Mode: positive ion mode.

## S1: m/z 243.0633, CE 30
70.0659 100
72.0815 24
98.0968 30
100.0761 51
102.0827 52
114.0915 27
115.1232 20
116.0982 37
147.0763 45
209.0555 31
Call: Small ions: 147.0763 C5H11N2O3+, 114.0915 C6H12NO+, 100.0761 C5H10NO+, 98.0968 C6H12N+, 72.0815 C4H10N+, 70.0659 C4H8N+. tR 7.9 min.

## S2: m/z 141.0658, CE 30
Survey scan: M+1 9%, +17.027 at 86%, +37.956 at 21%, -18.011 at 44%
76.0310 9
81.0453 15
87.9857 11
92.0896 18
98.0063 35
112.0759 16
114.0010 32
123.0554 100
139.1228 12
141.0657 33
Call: Ion C6H9N2O2+, likely [M+H]+ of C6H8N2O2; structure open. tR 7.9 min.

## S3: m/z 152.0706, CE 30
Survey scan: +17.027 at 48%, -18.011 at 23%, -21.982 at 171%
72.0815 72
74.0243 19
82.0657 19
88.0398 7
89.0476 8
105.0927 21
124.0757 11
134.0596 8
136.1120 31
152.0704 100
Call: Composition C8H10NO2+; not identified further. tR 7.9 min.

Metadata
Organism or sample type: Mus musculus gut microbiota
MS platform: Thermo Q Exactive Orbitrap
Study design: Fecal microbiota from mice were cultured anaerobically with 13C-labelled inulin or 13C-cellulose to trace fiber-derived metabolites. The design pairs each mouse sample across the two fibers, and the culture medium was analysed by stable isotope-resolved metabolomics.
Dose: 4 g/L
Material: culture medium of fecal microbiota
Method: HILIC positive mode
Time: 24 h
Treatment: 13C-inulin
Dataset: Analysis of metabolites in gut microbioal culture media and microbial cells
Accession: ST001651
